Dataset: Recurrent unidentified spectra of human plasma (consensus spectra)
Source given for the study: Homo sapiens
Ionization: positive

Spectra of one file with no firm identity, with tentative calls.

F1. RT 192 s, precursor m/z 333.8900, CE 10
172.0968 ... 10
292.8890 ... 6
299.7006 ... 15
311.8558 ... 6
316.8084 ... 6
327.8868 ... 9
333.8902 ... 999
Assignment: Likely inorganic or metal-containing ion. Estimated probability 0.65.

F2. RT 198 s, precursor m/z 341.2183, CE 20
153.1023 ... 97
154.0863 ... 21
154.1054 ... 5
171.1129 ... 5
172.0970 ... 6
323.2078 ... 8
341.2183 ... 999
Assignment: Tentative composition C16H29N4O4+. Estimated probability 0.76.

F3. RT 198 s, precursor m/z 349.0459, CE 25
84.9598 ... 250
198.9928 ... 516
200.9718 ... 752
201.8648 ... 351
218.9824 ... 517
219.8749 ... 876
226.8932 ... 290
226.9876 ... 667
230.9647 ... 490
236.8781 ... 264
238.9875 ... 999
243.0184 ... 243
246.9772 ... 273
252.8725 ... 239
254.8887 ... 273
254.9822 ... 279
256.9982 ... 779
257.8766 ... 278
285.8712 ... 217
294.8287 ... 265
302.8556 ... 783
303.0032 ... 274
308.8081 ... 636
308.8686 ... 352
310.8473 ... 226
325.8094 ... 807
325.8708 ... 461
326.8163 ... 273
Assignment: Likely inorganic or metal-containing ion. Estimated probability 0.65.

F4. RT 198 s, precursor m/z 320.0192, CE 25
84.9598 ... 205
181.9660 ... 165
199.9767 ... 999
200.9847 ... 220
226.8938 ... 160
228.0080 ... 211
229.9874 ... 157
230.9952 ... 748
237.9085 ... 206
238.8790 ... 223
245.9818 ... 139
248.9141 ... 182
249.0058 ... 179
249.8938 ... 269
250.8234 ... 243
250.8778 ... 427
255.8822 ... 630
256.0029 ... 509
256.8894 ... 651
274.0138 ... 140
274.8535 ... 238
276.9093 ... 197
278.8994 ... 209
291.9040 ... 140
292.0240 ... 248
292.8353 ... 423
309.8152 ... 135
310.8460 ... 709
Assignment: Likely inorganic or metal-containing ion. Estimated probability 0.65.

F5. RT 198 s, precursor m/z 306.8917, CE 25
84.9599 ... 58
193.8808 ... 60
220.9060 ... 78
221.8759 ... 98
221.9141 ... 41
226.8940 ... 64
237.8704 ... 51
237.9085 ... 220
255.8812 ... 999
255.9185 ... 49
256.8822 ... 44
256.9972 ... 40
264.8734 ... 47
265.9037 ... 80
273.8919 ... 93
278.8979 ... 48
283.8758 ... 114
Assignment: Likely inorganic or metal-containing ion. Estimated probability 0.65.

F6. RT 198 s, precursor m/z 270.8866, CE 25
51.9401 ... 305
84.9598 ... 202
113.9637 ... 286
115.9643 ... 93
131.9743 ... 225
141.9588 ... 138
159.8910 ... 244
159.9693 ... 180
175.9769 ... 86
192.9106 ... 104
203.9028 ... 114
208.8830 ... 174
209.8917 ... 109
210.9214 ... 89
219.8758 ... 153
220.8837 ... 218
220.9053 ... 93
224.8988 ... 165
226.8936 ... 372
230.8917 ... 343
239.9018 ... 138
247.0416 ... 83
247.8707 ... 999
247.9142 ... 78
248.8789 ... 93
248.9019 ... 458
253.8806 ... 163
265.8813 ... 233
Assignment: Likely inorganic or metal-containing ion. Estimated probability 0.80.

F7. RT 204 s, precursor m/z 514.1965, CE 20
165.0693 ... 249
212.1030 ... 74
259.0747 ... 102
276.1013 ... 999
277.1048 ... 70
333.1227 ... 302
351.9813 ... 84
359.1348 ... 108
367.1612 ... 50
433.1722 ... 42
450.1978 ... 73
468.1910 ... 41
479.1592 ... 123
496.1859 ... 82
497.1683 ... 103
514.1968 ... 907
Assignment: Precursor loses H2O + NH3 to 479.1592. Tentative composition C21H32N5O8S+. Estimated probability 0.53.

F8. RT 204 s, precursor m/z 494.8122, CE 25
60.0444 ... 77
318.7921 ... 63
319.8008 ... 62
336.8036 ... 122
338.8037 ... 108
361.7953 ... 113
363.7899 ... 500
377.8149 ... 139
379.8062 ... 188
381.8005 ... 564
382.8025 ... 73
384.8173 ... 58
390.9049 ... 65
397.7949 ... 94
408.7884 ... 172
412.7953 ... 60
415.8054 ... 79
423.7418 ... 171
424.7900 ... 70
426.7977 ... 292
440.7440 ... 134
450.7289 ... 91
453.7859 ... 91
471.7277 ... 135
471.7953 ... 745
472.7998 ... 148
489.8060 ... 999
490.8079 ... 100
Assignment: Likely inorganic or metal-containing ion. Estimated probability 0.80.
